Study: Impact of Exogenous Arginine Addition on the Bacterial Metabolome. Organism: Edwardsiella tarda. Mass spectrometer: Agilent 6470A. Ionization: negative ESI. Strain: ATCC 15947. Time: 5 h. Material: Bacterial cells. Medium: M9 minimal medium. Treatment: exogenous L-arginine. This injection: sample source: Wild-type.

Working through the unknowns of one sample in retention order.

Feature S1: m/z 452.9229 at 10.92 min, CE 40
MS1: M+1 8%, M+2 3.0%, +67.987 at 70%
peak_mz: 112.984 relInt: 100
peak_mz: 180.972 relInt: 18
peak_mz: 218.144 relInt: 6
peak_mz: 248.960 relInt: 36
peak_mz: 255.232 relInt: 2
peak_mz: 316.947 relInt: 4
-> Reads as inorganic or metal-containing ion. Confidence 0.80.

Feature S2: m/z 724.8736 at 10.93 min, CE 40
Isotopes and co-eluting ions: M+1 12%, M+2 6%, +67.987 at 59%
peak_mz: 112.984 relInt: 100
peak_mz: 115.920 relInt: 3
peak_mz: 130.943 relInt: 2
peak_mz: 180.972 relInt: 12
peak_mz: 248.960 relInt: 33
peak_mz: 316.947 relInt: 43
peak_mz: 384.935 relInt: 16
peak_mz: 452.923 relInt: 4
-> Reads as salt cluster ion (C11H7O18F6Na8-). Confidence 0.87.

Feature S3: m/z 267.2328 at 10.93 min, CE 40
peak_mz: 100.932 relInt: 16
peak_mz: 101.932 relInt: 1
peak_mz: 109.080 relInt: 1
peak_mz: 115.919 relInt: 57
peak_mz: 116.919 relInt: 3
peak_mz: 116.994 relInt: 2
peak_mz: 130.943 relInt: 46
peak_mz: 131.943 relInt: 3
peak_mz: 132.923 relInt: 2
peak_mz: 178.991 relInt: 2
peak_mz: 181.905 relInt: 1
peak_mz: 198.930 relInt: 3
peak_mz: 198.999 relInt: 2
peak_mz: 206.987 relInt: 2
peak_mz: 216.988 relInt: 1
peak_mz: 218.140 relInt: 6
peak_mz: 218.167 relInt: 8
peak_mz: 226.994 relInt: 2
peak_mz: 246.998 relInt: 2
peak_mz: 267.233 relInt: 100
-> Composition C17H31O2-; not identified further. Possibly formed in the source. Some main peaks are unassigned, so the spectrum may be mixed. The spectrum may be mixed.

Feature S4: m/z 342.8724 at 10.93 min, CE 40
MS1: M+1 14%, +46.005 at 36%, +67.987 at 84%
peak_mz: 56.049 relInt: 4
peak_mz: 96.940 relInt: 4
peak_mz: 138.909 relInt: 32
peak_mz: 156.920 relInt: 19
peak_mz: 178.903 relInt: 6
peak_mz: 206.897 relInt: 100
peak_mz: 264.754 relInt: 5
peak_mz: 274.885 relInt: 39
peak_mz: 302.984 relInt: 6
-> Reads as inorganic or metal-containing ion. Confidence 0.80.

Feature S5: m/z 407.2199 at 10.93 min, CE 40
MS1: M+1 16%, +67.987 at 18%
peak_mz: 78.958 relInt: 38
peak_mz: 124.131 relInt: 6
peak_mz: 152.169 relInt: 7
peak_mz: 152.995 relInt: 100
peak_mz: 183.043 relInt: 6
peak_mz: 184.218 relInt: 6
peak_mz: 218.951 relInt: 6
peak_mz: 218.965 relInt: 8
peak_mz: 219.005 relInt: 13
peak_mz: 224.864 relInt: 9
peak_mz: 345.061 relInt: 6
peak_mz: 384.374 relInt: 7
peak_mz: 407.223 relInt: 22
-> Tentatively the lipid LPA 16:1 (C19H37O7P, [M-H]-). Confidence 0.62.

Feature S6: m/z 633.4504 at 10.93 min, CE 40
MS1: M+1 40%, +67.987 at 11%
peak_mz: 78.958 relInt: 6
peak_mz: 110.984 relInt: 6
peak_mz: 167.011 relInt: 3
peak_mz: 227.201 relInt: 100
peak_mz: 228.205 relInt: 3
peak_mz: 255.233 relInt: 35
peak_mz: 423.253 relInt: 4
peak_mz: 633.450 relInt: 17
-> C34H66O8P-; most likely C34H67O8P as [M-H]-. No structure assigned. Likely class: Glycerophospholipids. Confidence 0.97.
Structure candidates for C34H67O8P [M-H]-, most likely first: 0.28 CCCCCCCCCCCCCCCC(=O)OCC(COP(=O)(O)OC)OC(=O)CCCCCCCCCCCCC | 0.22 CCCCCCCCCCCCCCCC(=O)OC(COC(=O)CCCCCCCCCCCCC)COP(=O)(O)OC | 0.50 not listed

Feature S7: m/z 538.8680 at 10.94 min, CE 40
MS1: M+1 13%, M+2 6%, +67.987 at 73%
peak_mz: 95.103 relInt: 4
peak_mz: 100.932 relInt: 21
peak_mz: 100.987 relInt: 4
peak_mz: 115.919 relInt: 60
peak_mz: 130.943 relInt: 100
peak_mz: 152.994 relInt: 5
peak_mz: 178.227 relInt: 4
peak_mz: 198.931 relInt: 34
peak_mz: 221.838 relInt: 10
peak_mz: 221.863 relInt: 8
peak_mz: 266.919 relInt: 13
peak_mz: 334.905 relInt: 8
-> Reads as inorganic or metal-containing ion. Confidence 0.80.

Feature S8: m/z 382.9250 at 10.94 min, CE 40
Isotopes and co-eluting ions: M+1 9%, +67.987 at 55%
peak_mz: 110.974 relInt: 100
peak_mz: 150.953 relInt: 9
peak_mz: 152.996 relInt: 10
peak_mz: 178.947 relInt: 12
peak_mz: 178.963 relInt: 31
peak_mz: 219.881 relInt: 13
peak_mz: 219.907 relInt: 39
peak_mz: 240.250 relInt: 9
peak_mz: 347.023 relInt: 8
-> Reads as inorganic or metal-containing ion. Confidence 0.80.

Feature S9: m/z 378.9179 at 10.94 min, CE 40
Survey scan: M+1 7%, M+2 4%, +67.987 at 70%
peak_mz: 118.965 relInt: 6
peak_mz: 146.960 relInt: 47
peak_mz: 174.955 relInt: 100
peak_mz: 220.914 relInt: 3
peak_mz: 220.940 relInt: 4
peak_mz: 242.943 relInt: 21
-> Reads as inorganic or metal-containing ion. Confidence 0.80.

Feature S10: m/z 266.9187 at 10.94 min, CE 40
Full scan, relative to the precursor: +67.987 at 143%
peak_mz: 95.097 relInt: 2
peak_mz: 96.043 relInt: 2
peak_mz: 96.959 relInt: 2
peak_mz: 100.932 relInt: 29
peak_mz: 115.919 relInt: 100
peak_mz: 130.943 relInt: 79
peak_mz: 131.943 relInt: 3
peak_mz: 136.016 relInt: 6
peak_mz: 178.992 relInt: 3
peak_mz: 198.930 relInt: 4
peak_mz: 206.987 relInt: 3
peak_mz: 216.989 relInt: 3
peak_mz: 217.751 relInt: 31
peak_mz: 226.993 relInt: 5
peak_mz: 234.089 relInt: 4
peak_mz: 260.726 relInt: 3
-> Reads as inorganic or metal-containing ion. Confidence 0.80.

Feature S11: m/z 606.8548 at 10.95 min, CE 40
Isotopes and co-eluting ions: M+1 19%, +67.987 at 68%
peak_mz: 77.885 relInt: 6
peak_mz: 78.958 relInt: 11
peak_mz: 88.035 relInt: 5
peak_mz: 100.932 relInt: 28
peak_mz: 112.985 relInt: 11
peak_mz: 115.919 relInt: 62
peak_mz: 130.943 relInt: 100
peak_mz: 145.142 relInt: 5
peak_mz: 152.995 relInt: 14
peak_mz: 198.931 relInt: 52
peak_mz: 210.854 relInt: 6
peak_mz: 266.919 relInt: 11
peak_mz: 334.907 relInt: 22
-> Reads as inorganic or metal-containing ion. Confidence 0.80.

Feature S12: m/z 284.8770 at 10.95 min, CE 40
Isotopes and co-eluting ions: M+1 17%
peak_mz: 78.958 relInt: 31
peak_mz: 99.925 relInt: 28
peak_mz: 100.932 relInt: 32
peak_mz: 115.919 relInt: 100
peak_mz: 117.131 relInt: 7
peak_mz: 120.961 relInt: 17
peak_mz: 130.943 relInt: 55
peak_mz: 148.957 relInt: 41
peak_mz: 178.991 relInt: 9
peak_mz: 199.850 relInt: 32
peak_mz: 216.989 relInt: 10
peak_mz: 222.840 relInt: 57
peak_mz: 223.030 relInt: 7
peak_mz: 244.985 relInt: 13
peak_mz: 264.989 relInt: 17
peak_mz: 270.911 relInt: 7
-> Reads as inorganic or metal-containing ion. Confidence 0.80.

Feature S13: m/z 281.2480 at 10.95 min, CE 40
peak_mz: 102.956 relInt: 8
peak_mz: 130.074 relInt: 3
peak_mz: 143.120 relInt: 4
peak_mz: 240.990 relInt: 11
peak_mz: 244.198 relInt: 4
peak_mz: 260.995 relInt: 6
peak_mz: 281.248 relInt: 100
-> Tentative composition C18H33O2-. Possibly formed in the source. The spectrum may be mixed.

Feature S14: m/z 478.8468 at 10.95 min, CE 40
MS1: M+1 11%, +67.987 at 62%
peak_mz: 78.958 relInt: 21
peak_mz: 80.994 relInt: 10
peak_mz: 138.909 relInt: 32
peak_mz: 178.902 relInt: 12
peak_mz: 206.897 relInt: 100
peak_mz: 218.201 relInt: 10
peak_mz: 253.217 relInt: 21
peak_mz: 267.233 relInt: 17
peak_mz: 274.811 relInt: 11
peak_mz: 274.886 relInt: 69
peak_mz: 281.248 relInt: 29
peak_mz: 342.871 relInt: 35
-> Reads as inorganic or metal-containing ion. Confidence 0.80.

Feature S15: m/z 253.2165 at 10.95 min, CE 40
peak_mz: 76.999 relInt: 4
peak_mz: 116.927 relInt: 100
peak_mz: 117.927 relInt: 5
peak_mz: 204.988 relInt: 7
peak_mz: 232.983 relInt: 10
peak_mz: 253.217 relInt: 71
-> Composition C16H29O2-; not identified further. Possibly formed in the source. Some main peaks are unassigned, so the spectrum may be mixed. The spectrum may be mixed.

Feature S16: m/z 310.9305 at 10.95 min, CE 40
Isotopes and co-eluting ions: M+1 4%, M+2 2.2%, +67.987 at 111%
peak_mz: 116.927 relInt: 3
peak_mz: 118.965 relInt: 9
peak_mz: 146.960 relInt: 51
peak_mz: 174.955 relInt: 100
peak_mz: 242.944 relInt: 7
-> Reads as inorganic or metal-containing ion. Confidence 0.80.

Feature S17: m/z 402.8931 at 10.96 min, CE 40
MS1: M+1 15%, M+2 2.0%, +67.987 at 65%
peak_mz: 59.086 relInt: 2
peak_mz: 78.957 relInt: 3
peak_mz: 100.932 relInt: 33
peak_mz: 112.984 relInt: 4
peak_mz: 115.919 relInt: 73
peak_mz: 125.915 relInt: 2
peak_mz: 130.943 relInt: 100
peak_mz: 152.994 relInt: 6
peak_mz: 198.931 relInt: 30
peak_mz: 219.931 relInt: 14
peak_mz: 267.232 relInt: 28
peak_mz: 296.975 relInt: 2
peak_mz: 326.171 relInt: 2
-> Reads as inorganic or metal-containing ion. Confidence 0.80.

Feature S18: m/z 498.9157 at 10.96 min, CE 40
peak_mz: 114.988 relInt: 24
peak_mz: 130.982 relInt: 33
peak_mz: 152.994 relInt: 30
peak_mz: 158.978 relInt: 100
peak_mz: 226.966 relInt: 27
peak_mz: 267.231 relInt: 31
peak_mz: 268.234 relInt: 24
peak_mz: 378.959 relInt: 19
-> Reads as inorganic or metal-containing ion. Confidence 0.80. The spectrum may be mixed.

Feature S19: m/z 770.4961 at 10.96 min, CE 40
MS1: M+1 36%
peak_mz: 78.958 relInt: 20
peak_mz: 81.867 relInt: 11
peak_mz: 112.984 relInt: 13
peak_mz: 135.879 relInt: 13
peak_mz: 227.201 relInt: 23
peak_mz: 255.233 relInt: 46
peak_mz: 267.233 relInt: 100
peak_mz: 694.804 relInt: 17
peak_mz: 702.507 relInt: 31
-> Tentative composition C41H73NO10P-. Confidence 0.59.

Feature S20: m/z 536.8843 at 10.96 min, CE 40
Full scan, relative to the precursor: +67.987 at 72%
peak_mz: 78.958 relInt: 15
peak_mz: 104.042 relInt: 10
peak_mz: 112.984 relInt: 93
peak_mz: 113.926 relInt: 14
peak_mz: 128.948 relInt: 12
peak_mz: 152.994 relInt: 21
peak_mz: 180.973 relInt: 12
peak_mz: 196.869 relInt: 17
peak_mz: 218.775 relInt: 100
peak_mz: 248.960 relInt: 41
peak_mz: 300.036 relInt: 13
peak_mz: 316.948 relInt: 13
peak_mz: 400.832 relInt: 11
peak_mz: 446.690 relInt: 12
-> Reads as inorganic or metal-containing ion. Confidence 0.65.

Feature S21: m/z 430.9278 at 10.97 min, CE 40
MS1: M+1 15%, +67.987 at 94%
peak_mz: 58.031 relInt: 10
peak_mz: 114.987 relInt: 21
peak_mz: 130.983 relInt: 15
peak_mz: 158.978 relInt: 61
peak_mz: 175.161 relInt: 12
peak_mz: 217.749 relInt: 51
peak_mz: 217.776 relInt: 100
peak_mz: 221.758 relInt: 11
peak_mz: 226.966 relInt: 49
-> Reads as inorganic or metal-containing ion. Confidence 0.80.

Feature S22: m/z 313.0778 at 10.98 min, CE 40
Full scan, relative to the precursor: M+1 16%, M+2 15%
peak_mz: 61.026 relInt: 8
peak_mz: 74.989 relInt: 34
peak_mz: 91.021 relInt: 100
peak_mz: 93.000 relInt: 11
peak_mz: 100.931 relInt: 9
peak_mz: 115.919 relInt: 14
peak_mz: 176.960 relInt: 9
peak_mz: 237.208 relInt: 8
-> Formula candidates: C11H21O6S2-, score 0.17.
